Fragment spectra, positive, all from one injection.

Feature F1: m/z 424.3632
# above 50% of base peak
85.1014 [C6H13+] 89.0599
# 20-50%
133.0861
# 5-20%
103.0755 [C5H11O2+] 407.3372 [C22H47O6+ loss of NH3] 141.1639 [C10H21+] 99.1170 [C7H15+] 191.1280 [C9H19O4+] 229.2168 [C14H29O2+] 243.2323
[M+NH4]+ of C22H46O6; probably Laureth-5, CCCCCCCCCCCCOCCOCCOCCOCCOCCO or a near isomer. Class: Organooxygen compounds. It comes off at 10.9 min.

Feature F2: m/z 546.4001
# above 50% of base peak
89.0599 133.0861
# 20-50%
121.0649 [C8H9O+] 291.2322 [C19H31O2+] 247.2060 [C17H27O+] 165.0912 [C10H13O2+] 85.1014 [C6H13+] 529.3740 [C29H53O8+ loss of NH3]
# 5-20%
403.2330 [C20H35O8+] 177.1125
[M+NH4]+ of C29H52O8; a weak lead is CCCCCCCCCc1ccc(OCCOCCOCCOCCOCCOCCOCCO)cc1 or something close to it. Class: Benzene and substituted derivatives. It comes off at 10.8 min.
Ranked candidates for C29H52O8 [M+NH4]+: CCCCCCCCCc1ccc(OCCOCCOCCOCCOCCOCCOCCO)cc1, p=0.22; CCCCCCC(C)(C)c1ccc(OCCOCCOCCOCCOCCOCCOCCO)cc1, p=0.18; other, p=0.60

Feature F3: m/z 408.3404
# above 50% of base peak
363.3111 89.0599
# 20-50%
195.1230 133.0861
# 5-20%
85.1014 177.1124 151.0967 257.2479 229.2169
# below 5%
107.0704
[M+H]+ of C22H46O6; a weak lead is Laureth-5, CCCCCCCCCCCCOCCOCCOCCOCCOCCO or something close to it. Class: Organooxygen compounds. What was isolated is the M+1 isotope of that ion. It comes off at 11.0 min.

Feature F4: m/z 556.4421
# above 50% of base peak
89.0599 [C4H9O2+] 133.0860 [C6H13O3+]
# 20-50%
85.1014 [C6H13+]
# 5-20%
371.2280 [C16H35O9+] 177.1123 [C8H17O4+] 243.2322 [C15H31O2+] 103.0754 [C5H11O2+] 229.2166 [C14H29O2+] 87.0442 [C4H7O2+]
# below 5%
239.1493 [C10H23O6+]
[M+NH4]+ of C28H58O9; a weak lead is Octaethylene glycol monododecyl ether, CCCCCCCCCCCCOCCOCCOCCOCCOCCOCCOCCOCCO or something close to it. Class: Organooxygen compounds. It comes off at 10.9 min.
Ranked candidates for C28H58O9 [M+NH4]+: Octaethylene glycol monododecyl ether, CCCCCCCCCCCCOCCOCCOCCOCCOCCOCCOCCOCCO, p=0.56; other, p=0.44

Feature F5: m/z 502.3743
# above 50% of base peak
89.0598 133.0860 359.2068 [C18H31O7+] 121.0649 [C8H9O+]
# 20-50%
165.0912 [C10H13O2+] 291.2322 485.3480 [C27H49O7+ loss of NH3] 247.2059 [C17H27O+] 85.1014 [C6H13+]
# 5-20%
177.1125
[M+NH4]+ of C27H48O7; a weak lead is CCCCCCCCCc1ccc(OCCOCCOCCOCCOCCOCCO)cc1 or something close to it. Class: Benzene and substituted derivatives. It comes off at 10.8 min.
Ranked candidates for C27H48O7 [M+NH4]+: CCCCCCC(C)(C)c1ccc(OCCOCCOCCOCCOCCOCCO)cc1, p=0.21; CCCCCCCCCc1ccc(OCCOCCOCCOCCOCCOCCO)cc1, p=0.14; other, p=0.65

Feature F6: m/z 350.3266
# above 50% of base peak
89.0599 85.1014 [C6H13+]
# 20-50%
86.1046
# 5-20%
305.2706 90.0632 227.2010 309.2253 87.0442 [C4H7O2+] 147.0443 103.0755 [C5H11O2+]
C19H44NO4+; most likely C19H40O4 as [M+NH4]+. No structure assigned. It comes off at 10.8 min.

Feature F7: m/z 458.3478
# above 50% of base peak
89.0599 121.0649 [C8H9O+] 315.1807 [C16H27O6+] 133.0861 165.0912 [C10H13O2+]
# 20-50%
441.3219 [C25H45O6+ loss of NH3] 85.1014 [C6H13+] 209.1174 [C12H17O3+] 291.2323
# 5-20%
247.2058 [C17H27O+]
[M+NH4]+ of C25H44O6; a weak lead is CCCCCCCCCc1ccc(OCCOCCOCCOCCOCCO)cc1 or something close to it. Class: Benzene and substituted derivatives. It comes off at 10.8 min.
Ranked candidates for C25H44O6 [M+NH4]+: CCCCCCC(C)(C)c1ccc(OCCOCCOCCOCCOCCO)cc1, p=0.28; CCCCCCCCCc1ccc(OCCOCCOCCOCCOCCO)cc1, p=0.14; other, p=0.58

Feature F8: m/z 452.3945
# above 50% of base peak
89.0599 85.1014 [C6H13+]
# 20-50%
407.3374 [C22H47O6+ loss of C2H7N] 273.2428 229.2165 [C14H29O2+]
# 5-20%
141.1639 [C10H21+] 185.1902 [C12H25O+] 131.1068 [C7H15O2+] 243.2323 [C15H31O2+] 99.1170 [C7H15+]
C24H54NO6+; most likely C24H50O6 as [M+NH4]+. No structure assigned. It comes off at 10.9 min.

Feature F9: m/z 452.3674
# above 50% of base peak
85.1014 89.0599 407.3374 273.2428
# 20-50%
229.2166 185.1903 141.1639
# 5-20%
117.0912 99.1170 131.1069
Ion formula probably C24H51O7+. What was isolated is the M+1 isotope of that ion. It comes off at 10.9 min.

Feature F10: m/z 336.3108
# above 50% of base peak
85.1014 [C6H13+] 117.0911 [C6H13O2+] 103.0755 [C5H11O2+]
# 20-50%
151.0967 [C6H15O4+] 89.0599 117.0547 [C5H9O3+] 319.2846 [C18H39O4+ loss of NH3] 243.2322 [C15H31O2+ loss of C3H11NO2]
# 5-20%
145.1225 [C8H17O2+] 87.0806 [C5H11O+]
[M+NH4]+ of C18H38O4; a weak lead is Triethylene Glycol Monododecyl Ether, CCCCCCCCCCCCOCCOCCOCCO or something close to it. Class: Organooxygen compounds. It comes off at 10.9 min.

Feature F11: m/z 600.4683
# above 50% of base peak
89.0599 [C4H9O2+] 85.1014 [C6H13+]
# 20-50%
133.0861 [C6H13O3+] 229.2166 [C14H29O2+] 273.2428 [C16H33O3+]
# 5-20%
117.0911 [C6H13O2+] 87.0442 [C4H7O2+] 177.1124 [C8H17O4+] 141.1639 [C10H21+] 185.1902 [C12H25O+]
[M+NH4]+ of C30H62O10; probably Polidocanol, CCCCCCCCCCCCOCCOCCOCCOCCOCCOCCOCCOCCOCCO or a near isomer. Class: Organooxygen compounds. It comes off at 10.7 min.

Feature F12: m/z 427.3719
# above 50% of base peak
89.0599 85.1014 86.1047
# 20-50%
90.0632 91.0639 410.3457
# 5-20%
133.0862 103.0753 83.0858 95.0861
Precursor loses NH3 to 410.3457. By mass alone: 133.0862 C6H13O3+, 103.0753 C5H11O2+, 95.0861 C7H11+, 89.0599 C4H9O2+, 85.1014 C6H13+, 83.0858 C6H11+. Commonly read as 133.0862 (polyethylene glycol unit), 89.0599 (polyethylene glycol unit), though other structures fit. No formula scored well. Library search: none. It comes off at 10.9 min.

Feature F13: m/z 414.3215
# above 50% of base peak
271.1544 [C14H23O5+] 121.0649 [C8H9O+]
# 20-50%
89.0599 165.0912 [C10H13O2+] 133.0860
# 5-20%
85.1014 [C6H13+] 209.1174 [C12H17O3+] 397.2955 [C23H41O5+ loss of NH3] 93.0701 [C7H9+] 147.0806 [C10H11O+]
C23H44NO5+; most likely C23H40O5 as [M+NH4]+. No structure assigned. It comes off at 10.8 min.
Ranked candidates for C23H40O5 [M+NH4]+: CCCCCCC(C)(C)c1ccc(OCCOCCOCCOCCO)cc1, p=0.30; other, p=0.70

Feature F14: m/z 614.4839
# above 50% of base peak
89.0598 [C4H9O2+] 85.1013 [C6H13+]
# 20-50%
229.2166 [C14H29O2+] 133.0860 [C6H13O3+]
# 5-20%
273.2427 [C16H33O3+] 117.0911 [C6H13O2+] 87.0442 [C4H7O2+] 141.1639 [C10H21+] 185.1901 [C12H25O+] 177.1123 [C8H17O4+]
C31H68NO10+; most likely C31H64O10 as [M+NH4]+. No structure assigned. Class: Organooxygen compounds. It comes off at 10.9 min.
Ranked candidates for C31H64O10 [M+NH4]+: CCCCCCCCCCOCCOCCOCCOCCOCCOCCOCCOCCOCCOC(C)C, p=0.18; other, p=0.82

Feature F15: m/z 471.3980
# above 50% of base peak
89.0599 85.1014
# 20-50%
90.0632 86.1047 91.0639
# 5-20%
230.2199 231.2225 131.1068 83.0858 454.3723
By mass alone: 131.1068 C7H15O2+, 89.0599 C4H9O2+, 85.1014 C6H13+, 83.0858 C6H11+. Commonly read as 89.0599 (polyethylene glycol unit), though other structures fit. No formula scored well. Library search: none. It comes off at 10.9 min.

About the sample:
Source given for the study: environmental samples
Instrument: Q Exactive
Study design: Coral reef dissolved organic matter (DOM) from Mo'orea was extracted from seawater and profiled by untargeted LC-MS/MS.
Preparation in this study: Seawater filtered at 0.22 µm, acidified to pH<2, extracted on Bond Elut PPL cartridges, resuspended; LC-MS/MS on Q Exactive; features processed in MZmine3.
Method: Q Exactive LC-MS/MS, PPL extract
Material: seawater DOM (PPL extract)
Setting: coral reef, Mo'orea
Project: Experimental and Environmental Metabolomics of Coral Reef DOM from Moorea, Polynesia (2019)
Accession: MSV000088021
